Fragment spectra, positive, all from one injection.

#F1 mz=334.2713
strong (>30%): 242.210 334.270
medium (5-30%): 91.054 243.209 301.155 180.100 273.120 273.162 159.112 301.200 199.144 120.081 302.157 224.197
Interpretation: Ion C21H36NO2+, likely [M+H]+ of C21H35NO2; structure open. A better scan would help confirm this. Confidence 0.76. Elutes at 6.2 min.
Peak assignments: m/z 91.054 C7H7+; m/z 120.081 C8H10N+; m/z 180.100 C10H14NO2+; m/z 242.210 C14H28NO2+ loss of C7H8; m/z 243.209 C18H27+ loss of C3H9NO2; m/z 334.270 C21H36NO2+ (precursor)

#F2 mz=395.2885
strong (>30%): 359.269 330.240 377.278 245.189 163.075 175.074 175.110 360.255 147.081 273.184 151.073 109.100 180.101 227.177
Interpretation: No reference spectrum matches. Ranked ion formulas (unconfirmed): C22H39N2O4+, score 0.65. If right, neutral C22H38N2O4, [M+H]+. Assuming C22H39N2O4+: peaks explained: 377.278 C22H37N2O3+, 360.255 C22H34NO3+, 359.269 C22H35N2O2+, 330.240 C21H32NO2+, 245.189 C17H25O+, 227.177 C12H23N2O2+, 180.101 C10H14NO2+, 175.110 C12H15O+, 175.074 C11H11O2+, 163.075 C10H11O2+, 147.081 C10H11O+, 109.100 C8H13+. Mass differences fit H2O to 377.278, 2 H2O to 359.269. Elutes at 6.3 min.

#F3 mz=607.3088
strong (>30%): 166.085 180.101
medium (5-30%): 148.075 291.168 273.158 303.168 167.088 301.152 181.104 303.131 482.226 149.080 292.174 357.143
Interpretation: Ion C33H43N4O7+, likely [M+H]+ of C33H42N4O7; structure open. Class: Tetrapyrroles and derivatives. Confidence 0.70. Elutes at 6.3 min.
Peak assignments: m/z 148.075 C9H10NO+; m/z 166.085 C9H12NO2+; m/z 180.101 C10H14NO2+; m/z 273.158 C16H21N2O2+

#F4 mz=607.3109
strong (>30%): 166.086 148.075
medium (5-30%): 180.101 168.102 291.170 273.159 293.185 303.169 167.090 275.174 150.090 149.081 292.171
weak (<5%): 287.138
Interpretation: Ion C33H43N4O7+, likely [M+H]+ of C33H42N4O7; structure open. Class: Tetrapyrroles and derivatives. Confidence 0.70. Elutes at 6.4 min.
Peak assignments: m/z 148.075 C9H10NO+; m/z 166.086 C9H12NO2+; m/z 168.102 C9H14NO2+; m/z 180.101 C10H14NO2+; m/z 273.159 C16H21N2O2+; m/z 287.138 C16H19N2O3+; m/z 291.170 C16H23N2O3+

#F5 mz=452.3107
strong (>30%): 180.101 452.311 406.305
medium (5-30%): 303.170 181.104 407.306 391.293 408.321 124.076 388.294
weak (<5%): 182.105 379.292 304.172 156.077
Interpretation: Ion C24H42N3O5+, likely [M+H]+ of C24H41N3O5; structure open. A better scan would help confirm this. Confidence 0.74. Elutes at 6.4 min.
Structure candidates for C24H41N3O5 [M+H]+, most likely first: O=C(O)CCCCCCCCCCCCCCCCC(=O)NC(Cc1cnc[nH]1)C(=O)O (in silico): 0.13; none of these: 0.87
Peak assignments: m/z 124.076 C7H10NO+; m/z 180.101 C10H14NO2+; m/z 388.294 C23H38N3O2+ loss of CH2O2 + H2O; m/z 391.293 C23H39N2O3+ loss of CH3NO2; m/z 406.305 C23H40N3O3+ loss of CH2O2; m/z 408.321 C23H42N3O3+ loss of CO2; m/z 452.311 C24H42N3O5+ (precursor)

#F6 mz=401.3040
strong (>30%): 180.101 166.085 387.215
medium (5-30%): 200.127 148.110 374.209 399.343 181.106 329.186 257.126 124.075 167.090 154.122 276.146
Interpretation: Tentative composition C26H41O3+. A better scan would help confirm this. Much of the strong signal is not assigned to this ion. Elutes at 6.4 min.

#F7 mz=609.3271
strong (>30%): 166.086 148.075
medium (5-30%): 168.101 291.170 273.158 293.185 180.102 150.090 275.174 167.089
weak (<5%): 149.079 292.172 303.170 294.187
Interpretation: Ion C33H45N4O7+, likely [M+H]+ of C33H44N4O7; structure open. Class: Tetrapyrroles and derivatives. Confidence 0.87. Elutes at 6.4 min.
Structure candidates for C33H44N4O7 [M+H]+, most likely first: CCC1=C(C)C(Cc2[nH]c(Cc3[nH]c(CC4NC(=O)C(C)=C4CCO)c(C)c3CCC(=O)O)c(CCC(=O)O)c2C)NC1=O: 0.10; none of these: 0.90
Peak assignments: m/z 148.075 C9H10NO+; m/z 150.090 C9H12NO+; m/z 166.086 C9H12NO2+; m/z 168.101 C9H14NO2+; m/z 180.102 C10H14NO2+; m/z 275.174 C16H23N2O2+; m/z 291.170 C16H23N2O3+; m/z 293.185 C16H25N2O3+

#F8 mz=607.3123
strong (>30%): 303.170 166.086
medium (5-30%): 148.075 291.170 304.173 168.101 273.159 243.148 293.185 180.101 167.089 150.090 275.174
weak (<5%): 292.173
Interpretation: Ion C33H43N4O7+, likely [M+H]+ of C33H42N4O7; structure open. Class: Tetrapyrroles and derivatives. A better scan would help confirm this. Confidence 0.77. Elutes at 6.4 min.
Peak assignments: m/z 148.075 C9H10NO+; m/z 150.090 C9H12NO+; m/z 166.086 C9H12NO2+; m/z 168.101 C9H14NO2+; m/z 180.101 C10H14NO2+; m/z 243.148 C15H19N2O+; m/z 273.159 C16H21N2O2+; m/z 275.174 C16H23N2O2+; m/z 291.170 C16H23N2O3+; m/z 293.185 C16H25N2O3+

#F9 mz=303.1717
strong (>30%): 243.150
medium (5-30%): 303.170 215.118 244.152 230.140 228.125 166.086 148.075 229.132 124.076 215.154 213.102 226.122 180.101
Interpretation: [M+H]+ of C17H22N2O3; a weak lead is CCC1=C(C)C(=O)NC1=Cc1[nH]c(C)c(CCC(=O)O)c1C or something close to it. Class: Tetrapyrroles and derivatives. Confidence 0.52. Elutes at 6.4 min.
Structure candidates for C17H22N2O3 [M+H]+, most likely first: CCC1=C(C)C(=O)NC1=Cc1[nH]c(C)c(CCC(=O)O)c1C: 0.20; CCC1=C(CC)C(=Cc2[nH]cc(CCC(=O)O)c2C)NC1=O: 0.04; CCC1=C(C)C(=O)NC1=Cc1cc(C)c(CCCC(=O)O)[nH]1: 0.03; none of these: 0.73
Peak assignments: m/z 124.076 C7H10NO+; m/z 148.075 C9H10NO+; m/z 166.086 C9H12NO2+; m/z 180.101 C10H14NO2+; m/z 213.102 C13H13N2O+ loss of C4H10O2; m/z 215.118 C13H15N2O+ loss of C4H8O2; m/z 215.154 C14H19N2+ loss of C3H4O3; m/z 226.122 C15H16NO+ loss of C2H7NO2; m/z 229.132 C14H17N2O+ loss of C3H6O2; m/z 243.150 C15H19N2O+ loss of C2H4O2; m/z 303.170 C17H23N2O3+ (precursor)

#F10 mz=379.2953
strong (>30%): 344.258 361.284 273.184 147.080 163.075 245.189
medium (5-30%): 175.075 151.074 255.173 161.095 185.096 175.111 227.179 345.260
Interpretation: Ion C22H39N2O3+, likely [M+H]+ of C22H38N2O3; structure open. Confidence 0.87. Elutes at 6.4 min.
Peak assignments: m/z 147.080 C10H11O+; m/z 151.074 C9H11O2+; m/z 161.095 C11H13O+; m/z 163.075 C10H11O2+; m/z 175.075 C11H11O2+; m/z 175.111 C12H15O+; m/z 185.096 C13H13O+; m/z 245.189 C17H25O+; m/z 344.258 C22H34NO2+ loss of H2O + NH3; m/z 361.284 C22H37N2O2+ loss of H2O

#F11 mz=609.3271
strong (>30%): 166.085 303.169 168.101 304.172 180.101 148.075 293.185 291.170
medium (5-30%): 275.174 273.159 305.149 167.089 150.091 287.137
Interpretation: Ion C33H45N4O7+, likely [M+H]+ of C33H44N4O7; structure open. Class: Tetrapyrroles and derivatives. Confidence 0.84. Elutes at 6.4 min.
Structure candidates for C33H44N4O7 [M+H]+, most likely first: CCC1=C(C)C(Cc2[nH]c(Cc3[nH]c(CC4NC(=O)C(C)=C4CCO)c(C)c3CCC(=O)O)c(CCC(=O)O)c2C)NC1=O: 0.10; none of these: 0.90
Peak assignments: m/z 148.075 C9H10NO+; m/z 150.091 C9H12NO+; m/z 166.085 C9H12NO2+; m/z 168.101 C9H14NO2+; m/z 180.101 C10H14NO2+; m/z 273.159 C16H21N2O2+; m/z 275.174 C16H23N2O2+; m/z 293.185 C16H25N2O3+; m/z 303.169 C17H23N2O3+; m/z 305.149 C16H21N2O4+

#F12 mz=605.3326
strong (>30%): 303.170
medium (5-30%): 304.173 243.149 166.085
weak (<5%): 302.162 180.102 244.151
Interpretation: Ion C34H45N4O6+, likely [2M+H]+ of C17H22N2O3; structure open. Another ion of the same compound would help confirm this. Confidence 0.80. Elutes at 6.5 min.
Peak assignments: m/z 166.085 C9H12NO2+; m/z 243.149 C15H19N2O+

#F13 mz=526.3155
strong (>30%): 355.262 154.049 337.253 309.256 245.153 136.040
medium (5-30%): 227.142 356.266 526.317 147.117 215.179 180.103 338.258 145.101
Interpretation: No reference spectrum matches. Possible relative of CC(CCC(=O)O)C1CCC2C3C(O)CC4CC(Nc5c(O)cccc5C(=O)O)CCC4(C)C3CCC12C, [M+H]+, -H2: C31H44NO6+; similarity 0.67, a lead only. Ranked ion formulas (unconfirmed): C31H44NO6+, score 0.37. Elutes at 6.5 min.

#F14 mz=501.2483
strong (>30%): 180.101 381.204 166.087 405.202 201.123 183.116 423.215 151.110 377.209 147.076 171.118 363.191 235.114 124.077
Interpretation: Tentative composition C28H37O8+. Confidence 0.53. Elutes at 6.5 min.
Peak assignments: m/z 151.110 C10H15O+; m/z 171.118 C13H15+; m/z 183.116 C14H15+; m/z 235.114 C17H15O+; m/z 363.191 C24H27O3+; m/z 377.209 C25H29O3+; m/z 381.204 C24H29O4+; m/z 405.202 C26H29O4+ loss of C2H8O4; m/z 423.215 C26H31O5+ loss of C2H6O3

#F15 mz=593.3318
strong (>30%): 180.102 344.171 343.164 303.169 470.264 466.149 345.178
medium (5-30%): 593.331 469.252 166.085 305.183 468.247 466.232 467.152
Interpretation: Ion C33H45N4O6+, likely [M+H]+ of C33H44N4O6; structure open. Class: Tetrapyrroles and derivatives. Confidence 0.88. Elutes at 6.5 min.
Structure candidates for C33H44N4O6 [M+H]+, most likely first: Urobilinogen, CCC1=C(C)C(Cc2[nH]c(Cc3[nH]c(CC4NC(=O)C(C)=C4CC)c(C)c3CCC(=O)O)c(CCC(=O)O)c2C)NC1=O: 0.46; CCC1=C(C)C(Cc2[nH]c(Cc3[nH]c(CC4NC(=O)C(CC)=C4C)c(C)c3CCC(=O)O)c(CCC(=O)O)c2C)NC1=O: 0.05; CCC1=C(C)C(Cc2[nH]c(Cc3[nH]c(C=C4NC(=O)C(C)C4CC)c(C)c3CCC(=O)O)c(CCC(=O)O)c2C)NC1=O: 0.03; none of these: 0.46
Peak assignments: m/z 166.085 C9H12NO2+; m/z 180.102 C10H14NO2+

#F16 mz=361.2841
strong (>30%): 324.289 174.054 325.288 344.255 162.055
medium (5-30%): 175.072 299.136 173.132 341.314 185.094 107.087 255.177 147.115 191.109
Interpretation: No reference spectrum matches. Formula: undetermined. Mass differences fit NH3 to 344.255. Small ions: 107.087 C8H11+. Elutes at 6.6 min.

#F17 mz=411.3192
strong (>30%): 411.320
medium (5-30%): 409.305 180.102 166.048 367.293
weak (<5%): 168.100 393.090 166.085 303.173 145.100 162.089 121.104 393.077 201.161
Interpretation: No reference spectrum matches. Ranked ion formulas (unconfirmed): C23H43N2O4+, score 0.53. If right, neutral C23H42N2O4, [M+H]+. Assuming C23H43N2O4+: main product ions: 367.293 C21H39N2O3+, 201.161 C10H21N2O2+, 180.102 C10H14NO2+, 168.100 C9H14NO2+, 166.085 C9H12NO2+, 166.048 C8H8NO3+, 145.100 C11H13+. Elutes at 6.6 min.

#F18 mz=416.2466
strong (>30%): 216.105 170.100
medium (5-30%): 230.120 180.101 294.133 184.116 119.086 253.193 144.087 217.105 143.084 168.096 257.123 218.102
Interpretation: Tentative composition C21H38NO5S+. A better scan would help confirm this. Confidence 0.74. Elutes at 6.7 min.
Peak assignments: m/z 119.086 C9H11+; m/z 143.084 C11H11+; m/z 170.100 C9H16NS+; m/z 180.101 C10H14NO2+; m/z 184.116 C10H18NS+; m/z 216.105 C10H18NO2S+; m/z 230.120 C11H20NO2S+; m/z 253.193 C19H25+; m/z 294.133 C12H24NO5S+

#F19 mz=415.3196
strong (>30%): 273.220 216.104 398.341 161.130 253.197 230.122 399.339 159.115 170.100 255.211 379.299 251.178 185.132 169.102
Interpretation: Tentative composition C27H43O3+. Confidence 0.80. Elutes at 6.7 min.
Peak assignments: m/z 159.115 C12H15+; m/z 161.130 C12H17+; m/z 169.102 C13H13+; m/z 185.132 C14H17+; m/z 253.197 C19H25+; m/z 255.211 C19H27+; m/z 273.220 C19H29O+; m/z 379.299 C27H39O+ loss of 2 H2O

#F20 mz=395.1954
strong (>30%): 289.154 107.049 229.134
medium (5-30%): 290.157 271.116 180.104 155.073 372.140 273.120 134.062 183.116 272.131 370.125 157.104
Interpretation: Ion C23H27N2O4+, likely [M+H]+ of C23H26N2O4; structure open. A better scan would help confirm this. Confidence 0.72. Elutes at 6.8 min.
Peak assignments: m/z 107.049 C7H7O+; m/z 183.116 C14H15+; m/z 229.134 C14H17N2O+; m/z 273.120 C15H17N2O3+; m/z 289.154 C16H21N2O3+

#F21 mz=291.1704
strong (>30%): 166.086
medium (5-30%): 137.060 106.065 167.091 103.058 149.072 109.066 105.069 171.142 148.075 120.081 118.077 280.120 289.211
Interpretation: Ion C16H23N2O3+, likely [M+H]+ of C16H22N2O3; structure open. A better scan would help confirm this. Confidence 0.73. Elutes at 6.9 min.
Peak assignments: m/z 105.069 C8H9+; m/z 106.065 C7H8N+; m/z 109.066 C7H9O+; m/z 120.081 C8H10N+; m/z 137.060 C8H9O2+; m/z 148.075 C9H10NO+; m/z 149.072 C8H9N2O+; m/z 166.086 C9H12NO2+

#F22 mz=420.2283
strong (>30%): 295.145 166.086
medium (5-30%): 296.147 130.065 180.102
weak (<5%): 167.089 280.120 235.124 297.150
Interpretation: Tentative composition C25H30N3O3+. Confidence 0.61. Elutes at 6.9 min.
Peak assignments: m/z 130.065 C9H8N+; m/z 166.086 C9H12NO2+; m/z 180.102 C10H14NO2+

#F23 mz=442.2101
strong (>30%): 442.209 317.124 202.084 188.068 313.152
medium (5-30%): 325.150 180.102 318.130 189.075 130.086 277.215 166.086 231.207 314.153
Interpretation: Ion C25H29N3NaO3+, likely [M+Na]+ of C25H29N3O3; structure open. A better scan would help confirm this. Confidence 0.73. Elutes at 6.9 min.
Peak assignments: m/z 130.086 C6H12NO2+; m/z 166.086 C9H12NO2+; m/z 180.102 C10H14NO2+; m/z 188.068 C9H11NNaO2+; m/z 442.209 C25H29N3NaO3+ (precursor)

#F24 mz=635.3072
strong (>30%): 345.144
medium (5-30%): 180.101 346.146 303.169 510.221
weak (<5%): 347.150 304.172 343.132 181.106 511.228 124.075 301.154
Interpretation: Ion C34H43N4O8+, likely [M+H]+ of C34H42N4O8; structure open. Class: Tetrapyrroles and derivatives. Confidence 0.86. Elutes at 7.0 min.
Peak assignments: m/z 180.101 C10H14NO2+; m/z 303.169 C17H23N2O3+

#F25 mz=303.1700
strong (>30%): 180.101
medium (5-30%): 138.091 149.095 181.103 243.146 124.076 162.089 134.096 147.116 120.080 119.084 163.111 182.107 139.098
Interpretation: [M+H]+ of C17H22N2O3; a weak lead is CCC1=C(C)C(=O)NC1=Cc1[nH]c(C)c(CCC(=O)O)c1C or something close to it. Class: Tetrapyrroles and derivatives. A better scan would help confirm this. Confidence 0.51. Elutes at 7.0 min.
Structure candidates for C17H22N2O3 [M+H]+, most likely first: CCC1=C(C)C(=O)NC1=Cc1[nH]c(C)c(CCC(=O)O)c1C: 0.18; CCC1=C(CC)C(=Cc2[nH]cc(CCC(=O)O)c2C)NC1=O: 0.04; CCC1=C(C)C(=O)NC1=Cc1cc(C)c(CCCC(=O)O)[nH]1: 0.03; none of these: 0.75
Peak assignments: m/z 119.084 C9H11+; m/z 120.080 C8H10N+; m/z 124.076 C7H10NO+; m/z 134.096 C9H12N+; m/z 138.091 C8H12NO+; m/z 147.116 C11H15+; m/z 149.095 C10H13O+; m/z 162.089 C10H12NO+; m/z 163.111 C11H15O+; m/z 180.101 C10H14NO2+; m/z 243.146 C15H19N2O+ loss of C2H4O2

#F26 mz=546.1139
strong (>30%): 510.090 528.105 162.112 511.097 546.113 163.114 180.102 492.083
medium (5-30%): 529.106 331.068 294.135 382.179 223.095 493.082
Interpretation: Tentative composition C27H20N3O10+. Confidence 0.55. Elutes at 7.0 min.
Structure candidates for C27H19N3O10 [M+H]+, most likely first: O=C(O)c1cc(N=C2C=C(Nc3ccc(O)c(C(=O)O)c3)C(=Nc3ccc(O)c(C(=O)O)c3)C=C2O)ccc1O: 0.10; none of these: 0.90
Peak assignments: m/z 492.083 C27H14N3O7+ loss of 3 H2O; m/z 493.082 C24H17N2O10+ loss of C3H3N; m/z 510.090 C27H16N3O8+ loss of 2 H2O; m/z 528.105 C27H18N3O9+ loss of H2O; m/z 546.113 C27H20N3O10+ (precursor)

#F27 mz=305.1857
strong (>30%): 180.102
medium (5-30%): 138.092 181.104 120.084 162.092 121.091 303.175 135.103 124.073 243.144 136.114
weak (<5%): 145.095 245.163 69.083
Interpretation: Ion C17H25N2O3+, likely [M+H]+ of C17H24N2O3; structure open. A better scan would help confirm this. Confidence 0.90. Elutes at 7.0 min.
Peak assignments: m/z 135.103 C6H15O3+; m/z 138.092 C8H12NO+; m/z 145.095 C6H13N2O2+; m/z 162.092 C10H12NO+; m/z 180.102 C10H14NO2+; m/z 245.163 C15H21N2O+ loss of C2H4O2

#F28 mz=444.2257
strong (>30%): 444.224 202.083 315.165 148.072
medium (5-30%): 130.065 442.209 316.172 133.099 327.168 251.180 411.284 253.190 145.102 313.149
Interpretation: Ion C25H31N3NaO3+, likely [M+Na]+ of C25H31N3O3; structure open. Another ion of the same compound would help confirm this. Confidence 0.82. Elutes at 7.0 min.
Peak assignments: m/z 130.065 C9H8N+; m/z 145.102 C11H13+; m/z 202.083 C10H13NNaO2+; m/z 251.180 C19H23+; m/z 313.149 C16H22N2NaO3+; m/z 315.165 C16H24N2NaO3+; m/z 316.172 C22H22NO+; m/z 444.224 C25H31N3NaO3+ (precursor)

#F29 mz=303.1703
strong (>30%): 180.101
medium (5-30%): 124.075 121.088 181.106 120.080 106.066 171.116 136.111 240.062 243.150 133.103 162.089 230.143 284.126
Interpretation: [M+H]+ of C17H22N2O3; a weak lead is CCC1=C(C)C(=O)NC1=Cc1[nH]c(C)c(CCC(=O)O)c1C or something close to it. A better scan would help confirm this. Confidence 0.51. Elutes at 7.0 min.
Structure candidates for C17H22N2O3 [M+H]+, most likely first: CCC1=C(C)C(=O)NC1=Cc1[nH]c(C)c(CCC(=O)O)c1C: 0.18; CCC1=C(CC)C(=Cc2[nH]cc(CCC(=O)O)c2C)NC1=O: 0.04; CCC1=C(C)C(=O)NC1=Cc1cc(C)c(CCCC(=O)O)[nH]1: 0.03; none of these: 0.75
Peak assignments: m/z 106.066 C7H8N+; m/z 120.080 C8H10N+; m/z 124.075 C7H10NO+; m/z 136.111 C9H14N+; m/z 171.116 C13H15+; m/z 180.101 C10H14NO2+; m/z 243.150 C15H19N2O+ loss of C2H4O2

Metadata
Organisms in the study include: Homo sapiens, Rattus norvegicus
Instrument: maXis
Preparation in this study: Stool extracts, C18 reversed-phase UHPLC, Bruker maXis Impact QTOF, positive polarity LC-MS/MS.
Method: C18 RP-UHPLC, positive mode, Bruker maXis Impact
Material: stool
Project: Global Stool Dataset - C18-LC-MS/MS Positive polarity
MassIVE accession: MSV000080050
